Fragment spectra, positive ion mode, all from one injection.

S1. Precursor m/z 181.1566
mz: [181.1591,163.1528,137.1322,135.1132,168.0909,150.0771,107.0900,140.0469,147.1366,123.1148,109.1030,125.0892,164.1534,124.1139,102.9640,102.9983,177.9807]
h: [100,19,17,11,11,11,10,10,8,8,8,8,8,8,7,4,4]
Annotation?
The ion is C12H21O+. A better scan would help confirm this. Eluted at 5.4 min.

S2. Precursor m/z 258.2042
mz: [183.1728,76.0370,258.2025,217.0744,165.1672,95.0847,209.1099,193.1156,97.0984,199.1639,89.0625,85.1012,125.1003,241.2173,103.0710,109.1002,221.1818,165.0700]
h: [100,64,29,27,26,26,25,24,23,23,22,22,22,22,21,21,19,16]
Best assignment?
The ion is C14H28NO3+. Much of the strong signal is not assigned to this ion. Eluted at 5.5 min.

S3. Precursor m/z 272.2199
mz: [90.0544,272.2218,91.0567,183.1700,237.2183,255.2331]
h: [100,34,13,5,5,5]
assignment: ["C3H8NO2+","C15H30NO3+ (precursor)",null,null,null,null]
Which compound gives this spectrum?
Ion formula probably C15H30NO3+. A better scan would help confirm this. Eluted at 5.8 min.

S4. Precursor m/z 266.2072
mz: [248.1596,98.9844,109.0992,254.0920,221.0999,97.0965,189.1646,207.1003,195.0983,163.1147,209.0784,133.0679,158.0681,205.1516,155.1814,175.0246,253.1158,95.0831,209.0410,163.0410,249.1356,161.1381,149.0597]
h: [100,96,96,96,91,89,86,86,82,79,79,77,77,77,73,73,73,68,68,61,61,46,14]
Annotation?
Ion formula probably C14H29NNaO2+. This ion alone may not settle the call. Eluted at 5.4 min.

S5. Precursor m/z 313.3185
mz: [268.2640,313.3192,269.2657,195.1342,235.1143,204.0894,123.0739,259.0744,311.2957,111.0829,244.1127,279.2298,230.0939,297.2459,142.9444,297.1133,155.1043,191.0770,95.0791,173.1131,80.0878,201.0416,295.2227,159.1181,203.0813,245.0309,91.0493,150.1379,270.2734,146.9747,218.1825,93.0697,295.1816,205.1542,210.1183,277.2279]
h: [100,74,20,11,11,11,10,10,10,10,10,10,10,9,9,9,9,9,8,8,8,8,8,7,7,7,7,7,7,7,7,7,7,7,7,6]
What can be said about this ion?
Ion formula probably C19H41N2O+. A better scan would help confirm this. Eluted at 5.4 min.

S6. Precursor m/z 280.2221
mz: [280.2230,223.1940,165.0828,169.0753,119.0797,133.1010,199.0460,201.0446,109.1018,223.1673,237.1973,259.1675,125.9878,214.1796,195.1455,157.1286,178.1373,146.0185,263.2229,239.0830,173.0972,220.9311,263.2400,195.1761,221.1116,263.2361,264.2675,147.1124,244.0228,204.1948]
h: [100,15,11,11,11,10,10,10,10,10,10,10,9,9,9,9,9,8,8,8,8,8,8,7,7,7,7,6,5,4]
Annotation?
Ion formula probably C15H31NNaO2+. This ion alone may not settle the call. Eluted at 5.6 min.

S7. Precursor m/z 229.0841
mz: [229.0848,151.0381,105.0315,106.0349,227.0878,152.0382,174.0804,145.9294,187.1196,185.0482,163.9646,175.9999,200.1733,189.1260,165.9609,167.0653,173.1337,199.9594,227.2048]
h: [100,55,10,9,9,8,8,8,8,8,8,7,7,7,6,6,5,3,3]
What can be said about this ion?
[M+H]+ of C14H12O3; a weak lead is oxybenzone, COc1ccc(C(=O)c2ccccc2)c(O)c1 or something close to it. Eluted at 5.6 min.

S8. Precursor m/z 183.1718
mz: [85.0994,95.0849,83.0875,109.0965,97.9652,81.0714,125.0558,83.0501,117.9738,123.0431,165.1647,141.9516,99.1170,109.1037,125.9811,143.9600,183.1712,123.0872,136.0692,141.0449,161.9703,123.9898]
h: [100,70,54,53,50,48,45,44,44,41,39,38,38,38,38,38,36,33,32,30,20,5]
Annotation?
Ion formula probably C12H23O+. A better scan would help confirm this. Eluted at 5.3 min.

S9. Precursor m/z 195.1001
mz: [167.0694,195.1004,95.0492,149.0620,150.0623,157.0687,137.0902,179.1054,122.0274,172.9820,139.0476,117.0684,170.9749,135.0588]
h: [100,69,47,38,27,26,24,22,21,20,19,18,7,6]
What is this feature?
Ion formula probably C11H15O3+. Eluted at 5.3 min.

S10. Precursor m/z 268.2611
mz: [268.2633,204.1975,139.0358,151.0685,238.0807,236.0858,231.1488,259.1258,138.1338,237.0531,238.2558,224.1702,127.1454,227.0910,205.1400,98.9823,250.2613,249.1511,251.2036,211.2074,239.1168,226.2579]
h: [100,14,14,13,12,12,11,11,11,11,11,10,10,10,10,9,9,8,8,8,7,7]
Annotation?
Ion formula probably C17H34NO+. This ion alone may not settle the call. Eluted at 5.3 min.

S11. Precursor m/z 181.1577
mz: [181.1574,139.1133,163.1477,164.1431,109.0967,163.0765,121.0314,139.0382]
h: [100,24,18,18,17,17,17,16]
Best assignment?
Ion formula probably C12H21O+. Eluted at 5.6 min.

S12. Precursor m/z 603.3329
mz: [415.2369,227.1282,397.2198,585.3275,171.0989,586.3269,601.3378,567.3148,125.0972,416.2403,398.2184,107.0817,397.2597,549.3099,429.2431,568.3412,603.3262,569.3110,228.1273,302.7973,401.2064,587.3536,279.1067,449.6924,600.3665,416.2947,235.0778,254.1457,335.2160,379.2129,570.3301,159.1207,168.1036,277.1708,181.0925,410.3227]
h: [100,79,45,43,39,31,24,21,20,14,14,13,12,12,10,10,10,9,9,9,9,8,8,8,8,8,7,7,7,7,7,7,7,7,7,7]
assignment: ["C21H35O8+","C12H19O4+","C21H33O7+","C30H49O11+ (H2O lost)",null,null,null,"C30H47O10+ (2 H2O lost)","C8H13O+",null,null,null,"C22H37O6+","C30H45O9+ (3 H2O lost)","C22H37O8+",null,null,null,null,null,null,null,"C11H19O8+",null,null,null,"C16H11O2+",null,null,"C21H31O6+",null,null,null,null,null,null]
Annotation?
Ion formula probably C30H51O12+. Eluted at 5.3 min.

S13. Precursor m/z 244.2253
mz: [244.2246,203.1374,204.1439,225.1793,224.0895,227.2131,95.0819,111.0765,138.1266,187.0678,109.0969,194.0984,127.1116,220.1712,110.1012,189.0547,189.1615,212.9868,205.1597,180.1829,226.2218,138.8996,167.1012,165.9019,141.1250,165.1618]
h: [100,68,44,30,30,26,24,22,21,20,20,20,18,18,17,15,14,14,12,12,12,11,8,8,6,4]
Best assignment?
Ion formula probably C14H30NO2+. A better scan would help confirm this. Much of the strong signal is not assigned to this ion. Eluted at 5.4 min.

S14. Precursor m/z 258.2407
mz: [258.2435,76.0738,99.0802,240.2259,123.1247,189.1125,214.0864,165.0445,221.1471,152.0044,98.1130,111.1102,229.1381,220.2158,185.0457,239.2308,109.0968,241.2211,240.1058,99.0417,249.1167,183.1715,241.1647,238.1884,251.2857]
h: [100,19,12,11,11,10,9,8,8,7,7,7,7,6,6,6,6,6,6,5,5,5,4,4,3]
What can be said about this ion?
Ion formula probably C15H32NO2+. A better scan would help confirm this. Eluted at 5.6 min.

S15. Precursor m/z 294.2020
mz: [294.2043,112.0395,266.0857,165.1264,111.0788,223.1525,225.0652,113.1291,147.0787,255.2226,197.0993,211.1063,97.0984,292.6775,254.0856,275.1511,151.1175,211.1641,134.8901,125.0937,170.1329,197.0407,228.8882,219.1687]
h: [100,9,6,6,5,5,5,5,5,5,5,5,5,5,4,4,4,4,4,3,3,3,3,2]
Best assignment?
The ion is C15H29NNaO3+. This ion alone may not settle the call. Eluted at 5.8 min.

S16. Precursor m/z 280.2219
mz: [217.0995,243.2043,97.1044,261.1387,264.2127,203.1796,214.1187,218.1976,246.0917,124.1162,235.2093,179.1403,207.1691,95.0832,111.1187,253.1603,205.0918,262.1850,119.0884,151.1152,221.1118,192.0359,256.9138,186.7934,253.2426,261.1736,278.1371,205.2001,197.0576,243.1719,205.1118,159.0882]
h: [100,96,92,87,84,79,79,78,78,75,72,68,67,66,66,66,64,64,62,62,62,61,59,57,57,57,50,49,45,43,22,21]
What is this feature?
Ion formula probably C15H31NNaO2+. This ion alone may not settle the call. Much of the strong signal is not assigned to this ion. Eluted at 5.6 min.

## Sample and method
Organism or sample type: Homo sapiens
Mass spectrometer: maXis
Study design: Molecular traces left on hands and phones were sampled from volunteers, repeated 4 months after a first collection. The study asks how stable personal skin and lifestyle chemistry is on hands and phones over time.
Run details: extract: ethanol-water (1:1); material: hand skin swab; time: 4 months after first collection (Time2); method: maXis Impact, ESI positive
Data set: Trace detection 10 volunteers 4 months later Time2
